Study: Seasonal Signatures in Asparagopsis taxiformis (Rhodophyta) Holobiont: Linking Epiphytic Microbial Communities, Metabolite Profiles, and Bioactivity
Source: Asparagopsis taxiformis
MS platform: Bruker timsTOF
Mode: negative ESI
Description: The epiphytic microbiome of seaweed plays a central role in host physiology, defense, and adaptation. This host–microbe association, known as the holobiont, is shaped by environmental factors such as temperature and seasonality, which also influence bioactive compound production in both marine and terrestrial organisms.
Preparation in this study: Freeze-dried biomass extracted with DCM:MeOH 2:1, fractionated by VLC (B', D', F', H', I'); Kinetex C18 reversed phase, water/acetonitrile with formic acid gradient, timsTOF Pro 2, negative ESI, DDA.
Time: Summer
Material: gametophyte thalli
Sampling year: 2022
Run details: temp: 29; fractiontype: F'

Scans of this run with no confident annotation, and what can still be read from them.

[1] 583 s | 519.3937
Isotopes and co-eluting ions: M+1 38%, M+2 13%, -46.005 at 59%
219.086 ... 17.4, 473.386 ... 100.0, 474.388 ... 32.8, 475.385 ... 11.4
Best ion formula, uncertain: C34H51N2O2-. A better scan would help confirm this.

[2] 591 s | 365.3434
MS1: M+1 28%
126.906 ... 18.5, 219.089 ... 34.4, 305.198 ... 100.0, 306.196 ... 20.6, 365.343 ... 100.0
Best ion formula, uncertain: C24H45O2-. Much of the strong signal is not assigned to this ion.

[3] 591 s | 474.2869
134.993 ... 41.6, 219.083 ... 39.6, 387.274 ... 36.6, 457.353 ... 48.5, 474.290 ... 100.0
Best ion formula, uncertain: C27H40NO6-. The spectrum may be mixed.

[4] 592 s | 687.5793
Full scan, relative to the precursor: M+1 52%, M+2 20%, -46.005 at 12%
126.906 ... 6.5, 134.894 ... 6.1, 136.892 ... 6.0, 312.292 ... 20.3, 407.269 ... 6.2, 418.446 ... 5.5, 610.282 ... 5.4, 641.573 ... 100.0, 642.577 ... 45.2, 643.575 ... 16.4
Reads as inorganic or metal-containing ion.

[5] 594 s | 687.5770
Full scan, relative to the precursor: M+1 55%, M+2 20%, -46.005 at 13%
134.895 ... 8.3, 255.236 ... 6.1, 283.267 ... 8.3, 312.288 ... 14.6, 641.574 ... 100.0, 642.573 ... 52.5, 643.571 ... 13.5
Reads as inorganic or metal-containing ion.

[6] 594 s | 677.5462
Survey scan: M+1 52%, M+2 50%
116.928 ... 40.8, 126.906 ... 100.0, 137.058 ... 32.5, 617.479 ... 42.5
Reads as inorganic or metal-containing ion. A better scan would help confirm this.

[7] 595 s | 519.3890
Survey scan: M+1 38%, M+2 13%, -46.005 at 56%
108.021 ... 7.3, 283.264 ... 7.5 <C18H35O2->, 473.386 ... 100.0 <C27H53O6- loss of CH2O2>, 474.388 ... 63.2, 475.380 ... 17.8
Best ion formula, uncertain: C28H55O8-.

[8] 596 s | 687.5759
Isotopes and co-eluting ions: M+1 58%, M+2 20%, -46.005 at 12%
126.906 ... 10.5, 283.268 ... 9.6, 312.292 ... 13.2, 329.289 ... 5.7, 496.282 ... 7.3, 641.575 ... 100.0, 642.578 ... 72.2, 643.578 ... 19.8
Reads as inorganic or metal-containing ion.

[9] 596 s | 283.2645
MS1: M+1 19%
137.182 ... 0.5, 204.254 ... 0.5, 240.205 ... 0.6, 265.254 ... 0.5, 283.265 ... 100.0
Ion C18H35O2-, likely [M-H]- of C18H36O2; structure open.

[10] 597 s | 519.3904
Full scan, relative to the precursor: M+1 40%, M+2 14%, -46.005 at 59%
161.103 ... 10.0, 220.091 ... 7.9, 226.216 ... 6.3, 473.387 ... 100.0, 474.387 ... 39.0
Best ion formula, uncertain: C28H55O8-. A better scan would help confirm this.

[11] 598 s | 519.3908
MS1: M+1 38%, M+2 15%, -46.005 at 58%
219.088 ... 11.7 <C9H15O6->, 473.385 ... 100.0 <C27H53O6- loss of CH2O2>, 474.388 ... 65.2, 475.391 ... 8.6
Best ion formula, uncertain: C28H55O8-.

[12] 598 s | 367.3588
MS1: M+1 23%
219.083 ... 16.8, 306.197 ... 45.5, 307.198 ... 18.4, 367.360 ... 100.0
Composition C24H47O2-; not identified further.

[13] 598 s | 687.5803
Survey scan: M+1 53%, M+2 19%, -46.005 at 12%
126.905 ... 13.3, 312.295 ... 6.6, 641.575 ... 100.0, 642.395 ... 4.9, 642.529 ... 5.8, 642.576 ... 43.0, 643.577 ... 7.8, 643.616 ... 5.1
Reads as inorganic or metal-containing ion.

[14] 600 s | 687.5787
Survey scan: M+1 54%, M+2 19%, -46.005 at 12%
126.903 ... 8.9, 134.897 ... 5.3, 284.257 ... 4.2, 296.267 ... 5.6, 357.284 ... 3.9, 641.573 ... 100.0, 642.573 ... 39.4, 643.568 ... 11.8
Reads as inorganic or metal-containing ion.

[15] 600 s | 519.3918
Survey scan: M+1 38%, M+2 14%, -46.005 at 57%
473.385 ... 100.0 <C27H53O6- loss of CH2O2>, 474.386 ... 41.8, 475.386 ... 12.0, 477.398 ... 6.5, 517.332 ... 5.9
Composition C28H55O8-; not identified further. A better scan would help confirm this.
